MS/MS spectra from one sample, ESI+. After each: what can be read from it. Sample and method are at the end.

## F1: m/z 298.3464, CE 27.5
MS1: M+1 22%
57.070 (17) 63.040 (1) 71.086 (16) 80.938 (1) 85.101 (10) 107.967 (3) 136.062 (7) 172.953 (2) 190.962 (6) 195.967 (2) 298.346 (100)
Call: Tentative formulas, best first: C20H44N+ (score 0.85, explains 49%). Assuming C20H44N+: fragment formulas: 85.101 C6H13+, 71.086 C5H11+, 57.070 C4H9+. Observed at 533 s.

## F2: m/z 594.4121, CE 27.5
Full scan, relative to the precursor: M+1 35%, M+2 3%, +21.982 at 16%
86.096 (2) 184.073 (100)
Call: Probably PC 22:0, C30H60NO8P, as [M+H]+. Observed at 533 s.

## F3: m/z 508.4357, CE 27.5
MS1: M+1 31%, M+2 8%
55.054 (3) 60.081 (19) [C3H10N+] 69.070 (7) [C5H9+] 81.070 (2) 83.085 (8) [C6H11+] 85.028 (100) [C4H5O2+] 86.096 (3) 97.101 (10) [C7H13+] 104.107 (9) [C5H14NO+] 109.101 (2) 111.117 (3) 121.102 (2) 144.101 (3) 184.073 (11) 297.278 (12) [C19H37O2+] 449.144 (2) 508.436 (89) [precursor]
Call: Best ion formula, uncertain: C31H58NO4+. Class: Fatty Acyls. Observed at 534 s.

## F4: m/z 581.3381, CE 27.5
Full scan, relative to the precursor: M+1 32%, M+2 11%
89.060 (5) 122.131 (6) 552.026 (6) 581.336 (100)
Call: The ion is C29H54KN2O5S+. Another ion of the same compound would help confirm this. Observed at 535 s.

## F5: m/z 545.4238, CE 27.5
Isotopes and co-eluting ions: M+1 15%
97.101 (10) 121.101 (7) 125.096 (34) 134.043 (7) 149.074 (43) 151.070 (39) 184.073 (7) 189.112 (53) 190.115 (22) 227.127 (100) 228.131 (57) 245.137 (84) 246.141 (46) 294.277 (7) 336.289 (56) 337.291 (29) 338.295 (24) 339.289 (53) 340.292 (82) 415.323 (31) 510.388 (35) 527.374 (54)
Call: Best ion formula, uncertain: C30H58NO7+. The selected precursor is its M+1 isotope peak. Observed at 535 s.

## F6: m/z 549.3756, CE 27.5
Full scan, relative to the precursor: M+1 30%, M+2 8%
57.070 (1) 61.038 (1) 61.041 (4) 89.060 (1) 133.086 (1) 156.933 (1) 163.189 (1) 208.158 (1) 211.094 (23) [C9H16NaO4+] 255.967 (1) 267.119 (9) [C12H20NaO5+] 309.278 (1) [C20H37O2+] 310.282 (3) 331.918 (1) 339.287 (4) [C19H40NaO3+] 549.375 (100) [precursor]
Call: Best ion formula, uncertain: C30H54NaO7+. Observed at 536 s.

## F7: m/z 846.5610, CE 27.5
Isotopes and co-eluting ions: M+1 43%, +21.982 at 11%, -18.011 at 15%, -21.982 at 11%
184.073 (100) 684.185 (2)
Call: Probably PC 40:8;O, C48H80NO9P, as [M+H]+. Observed at 536 s.

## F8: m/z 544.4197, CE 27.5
97.101 (10) [C7H13+] 102.037 (9) 125.096 (21) [C8H13O+] 131.063 (11) 132.048 (14) 149.074 (100) 150.078 (19) 189.112 (44) [C9H17O4+] 227.127 (87) [C12H19O4+] 245.138 (74) [C12H21O5+] 261.126 (14) 265.252 (12) [C18H33O+] 266.256 (9) 294.279 (11) [C19H36NO+] 295.282 (17) 336.289 (42) [C21H38NO2+] 337.292 (84) 339.289 (71) [C21H39O3+] 413.317 (13) 414.321 (51) [C23H44NO5+] 509.383 (23) [C30H53O6+ (loss of H2O + NH3)] 526.374 (72)
Call: The ion is C30H58NO7+. Class: Glycerolipids. This scan alone may not settle the call. The spectrum may be mixed. Observed at 538 s.

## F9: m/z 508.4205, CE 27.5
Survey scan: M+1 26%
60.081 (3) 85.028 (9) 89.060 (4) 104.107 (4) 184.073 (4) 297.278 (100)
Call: Tentative formulas, best first: C27H58NO7+ (score 0.12, explains 49%). Small ions: 85.028 C4H5O2+. Observed at 540 s.

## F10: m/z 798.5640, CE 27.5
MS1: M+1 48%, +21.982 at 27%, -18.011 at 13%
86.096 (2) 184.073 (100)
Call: Probably PC 36:4;O, C44H80NO9P, as [M+H]+. Observed at 542 s.

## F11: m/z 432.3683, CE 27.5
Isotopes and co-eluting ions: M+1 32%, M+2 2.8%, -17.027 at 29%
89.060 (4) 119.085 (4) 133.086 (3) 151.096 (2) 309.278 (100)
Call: Best ion formula, uncertain: C24H50NO5+. This scan alone may not settle the call. Some main peaks are unassigned, so the spectrum may be mixed. Observed at 543 s.

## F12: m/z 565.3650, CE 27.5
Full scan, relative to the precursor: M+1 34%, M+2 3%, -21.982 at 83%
309.277 (2) [C20H37O2+] 310.282 (2) 435.301 (3) [C23H44N2NaO2S+] 547.351 (3) [C29H52N2NaO4S+ (loss of H2O)] 565.364 (100) [precursor]
Call: Ion C29H54N2NaO5S+, likely [M+Na]+ of C29H54N2O5S; structure open. Class: Fatty Acyls. Another ion of the same compound would help confirm this. Observed at 543 s.

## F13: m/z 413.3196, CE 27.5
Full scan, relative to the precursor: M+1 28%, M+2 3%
72.044 (4) [C3H6NO+] 78.037 (5) [C2H8NS+] 97.101 (3) 102.037 (9) [C4H8NS+] 105.137 (2) 109.101 (2) 114.037 (8) [C5H8NS+] 131.064 (12) [C5H11N2S+] 132.048 (18) [C5H10NOS+] 149.074 (100) [C5H13N2OS+] 149.132 (3) 171.827 (2) 265.252 (16) [C18H33O+] 294.278 (29) [C19H36NO+] 319.261 (2) 336.289 (76) [C21H38NO2+ (loss of C2H7NS)] 372.164 (2) 413.321 (56) [precursor]
Call: Ion C23H45N2O2S+, likely [M+H]+ of C23H44N2O2S; structure open. Observed at 544 s.
Chance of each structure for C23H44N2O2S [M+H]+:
CCCCCCCCC=CCCCCCCCC(=O)NCCC(=O)NCCS (in silico) 18%
not listed 82%

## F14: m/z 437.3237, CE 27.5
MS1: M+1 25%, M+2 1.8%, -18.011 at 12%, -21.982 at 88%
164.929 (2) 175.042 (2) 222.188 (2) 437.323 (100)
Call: Best ion formula, uncertain: C24H46NaO5+. Another ion of the same compound would help confirm this. Observed at 545 s.

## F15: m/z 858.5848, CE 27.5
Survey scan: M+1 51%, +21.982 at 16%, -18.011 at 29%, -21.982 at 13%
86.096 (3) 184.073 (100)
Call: [M+H]+ of C46H84NO11P; a weak lead is CCCCCC=CCC(O)C(O)CCCCCCCC(=O)OCC(COP(=O)([O-])OCC[N+](C)(C)C)OC(=O)CCCCCCCCc1oc(CCCCC)c(C)c1C or something close to it. Observed at 546 s.

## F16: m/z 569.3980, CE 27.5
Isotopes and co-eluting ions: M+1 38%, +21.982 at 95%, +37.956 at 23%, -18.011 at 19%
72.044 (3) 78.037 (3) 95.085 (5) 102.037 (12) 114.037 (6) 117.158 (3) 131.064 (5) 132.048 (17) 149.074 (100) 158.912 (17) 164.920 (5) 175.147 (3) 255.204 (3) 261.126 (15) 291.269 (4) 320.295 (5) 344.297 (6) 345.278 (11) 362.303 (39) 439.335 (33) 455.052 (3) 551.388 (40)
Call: Tentative formulas, best first: C31H57N2O5S+ (score 0.10, explains 86%). Losses from the precursor: H2O to 551.388. Observed at 553 s.

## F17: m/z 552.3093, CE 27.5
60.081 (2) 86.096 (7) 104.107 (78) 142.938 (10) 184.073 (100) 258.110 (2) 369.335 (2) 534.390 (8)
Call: Tentative formulas, best first: C29H47NO7P+ (score 0.16, explains 77%). Small ions: 104.107 C5H14NO+, 86.096 C5H12N+. The spectrum may be mixed. Observed at 554 s.

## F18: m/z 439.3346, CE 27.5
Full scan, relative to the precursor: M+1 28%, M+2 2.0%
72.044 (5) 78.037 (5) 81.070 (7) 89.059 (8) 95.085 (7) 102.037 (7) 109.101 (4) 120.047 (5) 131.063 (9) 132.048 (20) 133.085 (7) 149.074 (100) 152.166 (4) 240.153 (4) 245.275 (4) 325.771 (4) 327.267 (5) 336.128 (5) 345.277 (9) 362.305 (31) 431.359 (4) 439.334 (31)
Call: Tentative formulas, best first: C25H47N2O2S+ (score 0.15, explains 79%). Small ions: 95.085 C7H11+, 89.059 C4H9O2+, 81.070 C6H9+. Observed at 555 s.

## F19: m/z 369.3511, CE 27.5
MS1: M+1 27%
69.070 (25) [C5H9+] 71.086 (12) [C5H11+] 81.070 (23) [C6H9+] 83.085 (12) [C6H11+] 85.076 (26) 86.060 (55) 95.085 (25) [C7H11+] 103.087 (59) 109.101 (23) [C8H13+] 121.101 (11) [C9H13+] 123.117 (24) [C9H15+] 129.054 (23) 133.101 (11) [C10H13+] 135.117 (42) [C10H15+] 147.065 (12) 147.117 (47) [C11H15+] 149.133 (12) [C11H17+] 161.132 (57) [C12H17+] 175.148 (29) [C13H19+] 215.178 (12) 243.210 (11) [C18H27+] 369.351 (100) [precursor]
Call: Best ion formula, uncertain: C27H45+. Observed at 558 s.

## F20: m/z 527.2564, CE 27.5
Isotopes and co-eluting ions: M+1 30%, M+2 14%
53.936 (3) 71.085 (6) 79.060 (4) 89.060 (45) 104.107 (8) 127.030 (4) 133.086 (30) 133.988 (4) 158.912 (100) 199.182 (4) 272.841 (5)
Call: Small ions: 133.086 C6H13O3+, 104.107 C5H14NO+, 89.060 C4H9O2+, 71.085 C5H11+. Observed at 558 s.

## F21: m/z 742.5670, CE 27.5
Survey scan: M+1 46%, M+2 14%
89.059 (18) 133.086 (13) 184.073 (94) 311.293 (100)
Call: Small ions: 133.086 C6H13O3+, 89.059 C4H9O2+. Observed at 559 s.

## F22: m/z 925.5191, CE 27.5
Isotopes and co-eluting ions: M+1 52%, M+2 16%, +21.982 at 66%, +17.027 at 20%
57.034 (2) 67.054 (4) [C5H7+] 69.070 (6) [C5H9+] 81.070 (9) [C6H9+] 83.085 (6) [C6H11+] 93.070 (2) 95.085 (8) [C7H11+] 97.101 (4) [C7H13+] 109.101 (4) [C8H13+] 121.101 (3) 123.116 (3) 133.101 (2) 263.237 (3) 337.273 (100) [C21H37O3+] 338.276 (3)
Call: [M+H]+ of C45H82O15P2; a weak lead is CCCCCC=CCC=CCCCCCCCC(=O)OCC(O)COP(=O)(O)OCC(O)COP(=O)(O)OCC(O)COC(=O)CCCCCCCC=CCC=CCCCCC or something close to it. Observed at 567 s.
Chance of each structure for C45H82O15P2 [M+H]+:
CCCCCC=CCC=CCCCCCCCC(=O)OCC(O)COP(=O)(O)OCC(O)COP(=O)(O)OCC(O)COC(=O)CCCCCCCC=CCC=CCCCCC 67%
not listed 33%

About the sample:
Instrument: Thermo Q Exactive Orbitrap
Sample metadata: run type: pooled QC; method: positive mode; genotype: CHCHD10 S55L Het; material: Heart; sample source: Heart; treatment: High Fat Diet
Data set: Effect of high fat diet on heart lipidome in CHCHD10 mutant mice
